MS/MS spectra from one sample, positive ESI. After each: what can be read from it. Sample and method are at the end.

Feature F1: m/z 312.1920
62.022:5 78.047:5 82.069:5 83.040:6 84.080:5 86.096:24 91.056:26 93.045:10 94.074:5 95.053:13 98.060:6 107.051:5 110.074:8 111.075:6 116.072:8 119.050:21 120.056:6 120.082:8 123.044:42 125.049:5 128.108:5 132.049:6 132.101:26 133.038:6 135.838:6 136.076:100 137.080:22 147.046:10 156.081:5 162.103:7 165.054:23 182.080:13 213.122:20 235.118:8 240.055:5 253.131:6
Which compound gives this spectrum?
Tentative composition C15H26N3O4+. Confidence 0.58. RT 33 s.
Peaks: 84.080: C5H10N+; 86.096: C5H12N+; 93.045: C5H5N2+; 98.060: C5H8NO+; 123.044: C7H7O2+; 128.108: C7H14NO+; 132.101: C6H14NO2+; 136.076: C8H10NO+; 156.081: C11H10N+; 162.103: C9H12N3+; 165.054: C9H9O3+; 182.080: C9H12NO3+; 213.122: C10H17N2O3+ loss of C5H9NO

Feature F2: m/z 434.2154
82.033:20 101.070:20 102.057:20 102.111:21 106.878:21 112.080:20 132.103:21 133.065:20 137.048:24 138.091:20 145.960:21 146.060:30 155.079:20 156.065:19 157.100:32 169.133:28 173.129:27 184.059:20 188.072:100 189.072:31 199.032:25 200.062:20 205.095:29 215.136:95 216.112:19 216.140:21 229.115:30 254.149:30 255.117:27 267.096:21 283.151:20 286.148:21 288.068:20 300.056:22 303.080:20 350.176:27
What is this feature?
Precursor loses C6H12O6 to 254.149. Low-mass fragments fit 132.103 C6H14NO2+, 101.070 C4H9N2O+. RT 94 s.

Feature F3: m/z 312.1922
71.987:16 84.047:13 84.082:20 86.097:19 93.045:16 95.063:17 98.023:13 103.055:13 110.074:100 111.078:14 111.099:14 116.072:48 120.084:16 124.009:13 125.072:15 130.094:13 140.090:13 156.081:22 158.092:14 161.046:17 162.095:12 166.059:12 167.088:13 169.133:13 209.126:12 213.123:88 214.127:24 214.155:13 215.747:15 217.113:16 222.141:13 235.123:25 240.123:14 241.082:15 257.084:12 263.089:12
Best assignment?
Low-mass fragments fit 125.072 C6H9N2O+, 86.097 C5H12N+, 84.082 C5H10N+. RT 149 s.

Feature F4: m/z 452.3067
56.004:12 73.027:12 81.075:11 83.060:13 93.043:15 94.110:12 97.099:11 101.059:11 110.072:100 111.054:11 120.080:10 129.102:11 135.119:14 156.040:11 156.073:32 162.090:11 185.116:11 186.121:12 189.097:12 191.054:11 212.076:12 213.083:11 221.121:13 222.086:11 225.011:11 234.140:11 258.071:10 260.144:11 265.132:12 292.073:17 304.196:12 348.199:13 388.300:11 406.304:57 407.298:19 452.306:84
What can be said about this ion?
Low-mass fragments fit 73.027 C3H5O2+. RT 282 s.

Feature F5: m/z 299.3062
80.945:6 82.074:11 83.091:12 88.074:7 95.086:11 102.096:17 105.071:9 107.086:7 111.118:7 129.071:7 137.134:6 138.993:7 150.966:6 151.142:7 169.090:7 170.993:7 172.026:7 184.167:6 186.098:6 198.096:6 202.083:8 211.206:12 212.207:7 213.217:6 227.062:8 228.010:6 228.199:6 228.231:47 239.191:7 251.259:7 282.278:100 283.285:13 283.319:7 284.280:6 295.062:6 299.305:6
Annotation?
Ion C18H39N2O+, likely [M+H]+ of C18H38N2O; structure open. Confidence 0.78. RT 365 s.
Chance of each structure for C18H38N2O [M+H]+: N-(4-aminobutyl)tetradecanamide, CCCCCCCCCCCCCC(=O)NCCCCN 0.20; something else 0.80
Peaks: 88.074: C4H10NO+; 95.086: C7H11+; 107.086: C8H11+; 211.206: C14H27O+ loss of C4H12N2; 228.231: C14H30NO+ loss of C4H9N; 282.278: C18H36NO+ loss of NH3; 299.305: precursor

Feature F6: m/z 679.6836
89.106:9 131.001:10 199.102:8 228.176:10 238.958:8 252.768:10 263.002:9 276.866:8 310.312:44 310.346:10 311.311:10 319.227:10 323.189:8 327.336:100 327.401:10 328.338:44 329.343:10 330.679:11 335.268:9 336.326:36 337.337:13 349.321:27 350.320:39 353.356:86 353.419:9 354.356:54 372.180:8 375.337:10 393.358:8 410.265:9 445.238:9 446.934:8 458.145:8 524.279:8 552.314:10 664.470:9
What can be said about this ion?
[M+H]+ of C42H86N4O2; a weak lead is CCCCCCCCCCCCCCCCCC(=O)NCCNCCNCCNC(=O)CCCCCCCCCCCCCCCCC or something close to it. Confidence 0.69. RT 417 s.
Chance of each structure for C42H86N4O2 [M+H]+: CCCCCCCCCCCCCCCCCC(=O)NCCNCCNCCNC(=O)CCCCCCCCCCCCCCCCC 0.69; something else 0.31
Peaks: 310.312: C20H40NO+; 310.346: C21H44N+; 327.336: C20H43N2O+; 335.268: C20H35N2O2+; 336.326: C22H42NO+; 349.321: C22H41N2O+

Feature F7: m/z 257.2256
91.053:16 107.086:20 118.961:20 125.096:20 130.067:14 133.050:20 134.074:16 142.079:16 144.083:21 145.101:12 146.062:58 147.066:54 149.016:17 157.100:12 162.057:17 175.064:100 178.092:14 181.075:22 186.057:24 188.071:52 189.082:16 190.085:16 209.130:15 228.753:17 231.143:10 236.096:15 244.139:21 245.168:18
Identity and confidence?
Low-mass fragments fit 145.101 C11H13+, 107.086 C8H11+. RT 492 s.

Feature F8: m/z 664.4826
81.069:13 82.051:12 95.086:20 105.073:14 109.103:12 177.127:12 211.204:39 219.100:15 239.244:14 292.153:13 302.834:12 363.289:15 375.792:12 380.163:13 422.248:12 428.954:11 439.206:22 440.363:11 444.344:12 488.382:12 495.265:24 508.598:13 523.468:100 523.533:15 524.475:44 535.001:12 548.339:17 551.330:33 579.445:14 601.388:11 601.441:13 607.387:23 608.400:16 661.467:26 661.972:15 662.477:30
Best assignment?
Formula candidates: C35H70NO8S+ (score 0.14, explains 52%). Low-mass fragments fit 95.086 C7H11+. RT 603 s.

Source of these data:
Source given for the study: Homo sapiens
Mass spectrometer: maXis
Preparation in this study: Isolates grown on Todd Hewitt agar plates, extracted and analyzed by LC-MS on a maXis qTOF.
Medium: Todd Hewitt agar
Material: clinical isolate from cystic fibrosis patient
Title: CF Strains Todd Hewitt Agar
